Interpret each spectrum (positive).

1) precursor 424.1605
{57.0706, 65} = C4H9+
{69.0342, 85} = C4H5O+
{70.0656, 72} = C4H8N+
{74.0970, 999} = C4H12N+
{81.0340, 54} = C5H5O+
{122.0604, 50} = C7H8NO+
{142.0857, 61} = C7H12NO2+
{201.0907, 56} = C13H13O2+
{258.1118, 60}
{304.1187, 56} = C16H18NO5+ loss of C4H8O4
{314.1035, 64} = C17H16NO5+ loss of C3H10O4
{318.1368, 55}
{360.1509, 75}
{392.1371, 68}
Call: Ion formula probably C20H26NO9+. This ion alone may not settle the call. It comes off at 208 s.

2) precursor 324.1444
{74.0971, 739} = C4H12N+
{112.0761, 661} = C6H10NO+
{218.0815, 329} = C12H12NO3+ loss of C4H10O3
{246.0767, 820} = C13H12NO4+ loss of C3H10O2
{246.1125, 393} = C14H16NO3+ loss of C2H6O3
{260.1281, 538} = C15H18NO3+ loss of CH2O2 + H2O
{264.0872, 424} = C13H14NO5+ loss of C3H8O
{264.1231, 602} = C14H18NO4+ loss of C2H4O2
{274.0714, 609}
{292.0814, 999}
{292.1181, 525} = C15H18NO5+ loss of CH4O
{306.0970, 805}
{306.1344, 477} = C16H20NO5+ loss of H2O
{324.1454, 555} = precursor
Call: Ion C16H22NO6+, likely [M+H]+ of C16H21NO6; structure open. It comes off at 209 s.

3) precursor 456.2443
{57.0705, 79} = C4H9+
{71.0497, 74} = C4H7O+
{74.0970, 999}
{83.0495, 62} = C5H7O+
{85.0289, 69} = C4H5O2+
{87.0445, 179} = C4H7O2+
{97.0652, 46} = C6H9O+
{99.0445, 155} = C5H7O2+
{101.0601, 286} = C5H9O2+
{113.0235, 81} = C5H5O3+
{125.0600, 73} = C7H9O2+
{129.0912, 80} = C7H13O2+
{143.0703, 58} = C7H11O3+
{173.0446, 119} = C7H9O5+
Call: Ion formula probably C19H38NO11+. It comes off at 213 s.

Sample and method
Source given for the study: environmental samples
MS platform: Q Exactive HF
Preparation in this study: Seawater extracted on PPL solid phase cartridges; algal tissue extracts; LC-MS/MS on Q Exactive HF.
Study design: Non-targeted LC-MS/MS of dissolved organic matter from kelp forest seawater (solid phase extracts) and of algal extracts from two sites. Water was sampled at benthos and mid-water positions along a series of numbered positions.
Run details: water position: Mid_water; extract: PPL solid phase extraction; material: seawater dissolved organic matter; setting: kelp forest site 1
Study: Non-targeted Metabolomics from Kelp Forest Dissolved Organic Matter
